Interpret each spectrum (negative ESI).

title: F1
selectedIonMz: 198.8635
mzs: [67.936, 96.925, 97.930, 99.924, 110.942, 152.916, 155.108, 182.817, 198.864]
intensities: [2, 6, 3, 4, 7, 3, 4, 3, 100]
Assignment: Reads as inorganic or metal-containing ion. Observed at 127 s. CE 21.5.

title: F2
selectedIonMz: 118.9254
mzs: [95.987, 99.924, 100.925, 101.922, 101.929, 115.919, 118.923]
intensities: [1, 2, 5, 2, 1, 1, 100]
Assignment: Reads as inorganic or metal-containing ion. Observed at 127 s. CE 21.5.

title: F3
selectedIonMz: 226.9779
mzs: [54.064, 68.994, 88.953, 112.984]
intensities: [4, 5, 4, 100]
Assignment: Reads as inorganic or metal-containing ion. Observed at 128 s. CE 21.5.

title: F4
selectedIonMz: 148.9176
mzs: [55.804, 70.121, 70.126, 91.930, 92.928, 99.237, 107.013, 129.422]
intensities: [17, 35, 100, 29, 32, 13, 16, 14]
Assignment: Reads as inorganic or metal-containing ion. This scan alone may not settle the call. Observed at 128 s. CE 21.5.

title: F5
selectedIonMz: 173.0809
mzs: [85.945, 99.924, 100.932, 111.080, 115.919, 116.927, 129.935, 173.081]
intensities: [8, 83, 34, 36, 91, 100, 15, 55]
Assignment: Reads as inorganic or metal-containing ion. Observed at 128 s. CE 21.5.

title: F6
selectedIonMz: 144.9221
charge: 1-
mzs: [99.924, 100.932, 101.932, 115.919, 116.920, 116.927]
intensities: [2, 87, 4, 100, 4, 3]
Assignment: Reads as inorganic or metal-containing ion. Observed at 128 s. CE 21.5.

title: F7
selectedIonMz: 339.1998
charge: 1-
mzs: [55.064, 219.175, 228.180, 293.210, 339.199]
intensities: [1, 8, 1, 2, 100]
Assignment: C19H31O3S-; most likely C19H32O3S as [M-H]-. No structure assigned. This scan alone may not settle the call. Observed at 129 s. CE 21.5.
Peaks:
  339.199 precursor
  219.175 C15H23O-

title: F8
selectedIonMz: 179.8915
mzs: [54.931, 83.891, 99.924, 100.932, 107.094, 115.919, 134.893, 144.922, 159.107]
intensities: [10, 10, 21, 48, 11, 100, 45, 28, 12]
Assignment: Reads as inorganic or metal-containing ion. Observed at 129 s. CE 21.5.

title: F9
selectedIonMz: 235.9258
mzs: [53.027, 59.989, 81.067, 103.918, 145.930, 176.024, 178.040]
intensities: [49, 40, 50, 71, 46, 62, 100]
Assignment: Reads as inorganic or metal-containing ion. This scan alone may not settle the call. Observed at 130 s. CE 21.5.

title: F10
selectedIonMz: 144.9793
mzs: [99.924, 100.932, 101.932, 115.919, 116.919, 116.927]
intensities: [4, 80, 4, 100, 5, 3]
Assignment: Reads as inorganic or metal-containing ion. The spectrum may be mixed. Observed at 130 s. CE 21.5.

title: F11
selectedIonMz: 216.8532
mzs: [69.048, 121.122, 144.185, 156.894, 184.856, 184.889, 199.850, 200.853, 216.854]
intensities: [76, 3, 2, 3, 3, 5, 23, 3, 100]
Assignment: Reads as inorganic or metal-containing ion. This scan alone may not settle the call. Observed at 130 s. CE 21.5.

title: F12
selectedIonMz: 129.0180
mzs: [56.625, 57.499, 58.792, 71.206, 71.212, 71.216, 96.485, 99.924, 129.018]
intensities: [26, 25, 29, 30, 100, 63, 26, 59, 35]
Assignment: Reads as inorganic or metal-containing ion. This scan alone may not settle the call. The spectrum may be mixed. Observed at 132 s. CE 21.5.

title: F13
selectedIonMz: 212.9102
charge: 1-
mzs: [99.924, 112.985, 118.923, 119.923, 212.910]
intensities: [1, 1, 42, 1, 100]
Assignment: Reads as inorganic or metal-containing ion. Observed at 133 s. CE 21.5.

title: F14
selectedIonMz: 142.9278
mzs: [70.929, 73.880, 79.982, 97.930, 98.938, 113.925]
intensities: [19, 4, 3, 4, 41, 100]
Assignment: Reads as inorganic or metal-containing ion. Observed at 133 s. CE 21.5.

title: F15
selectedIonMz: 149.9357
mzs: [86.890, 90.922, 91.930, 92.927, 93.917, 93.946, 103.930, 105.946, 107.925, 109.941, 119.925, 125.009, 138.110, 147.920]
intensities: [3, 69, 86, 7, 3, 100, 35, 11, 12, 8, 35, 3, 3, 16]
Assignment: Reads as inorganic or metal-containing ion. Observed at 133 s. CE 21.5.

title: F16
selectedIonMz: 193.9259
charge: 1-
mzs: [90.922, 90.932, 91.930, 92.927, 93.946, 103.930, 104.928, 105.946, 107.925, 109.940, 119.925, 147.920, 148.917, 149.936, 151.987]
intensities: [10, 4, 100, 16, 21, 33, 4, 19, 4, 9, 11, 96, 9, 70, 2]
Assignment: Reads as inorganic or metal-containing ion. Observed at 133 s. CE 21.5.

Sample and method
Organism: Solanum lycopersicum
Acquired on: Thermo Q Exactive Plus Orbitrap
Study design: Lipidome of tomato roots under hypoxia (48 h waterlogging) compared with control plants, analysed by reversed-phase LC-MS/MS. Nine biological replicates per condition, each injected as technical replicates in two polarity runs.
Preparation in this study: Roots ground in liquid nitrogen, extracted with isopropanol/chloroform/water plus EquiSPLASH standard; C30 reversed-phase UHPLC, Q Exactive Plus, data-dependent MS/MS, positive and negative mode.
Strain: Moneymaker
Method: C30 reversed phase, negative mode
Material: roots
Extract: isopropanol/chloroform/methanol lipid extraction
Treatment: hypoxia (48 h waterlogging)
Project: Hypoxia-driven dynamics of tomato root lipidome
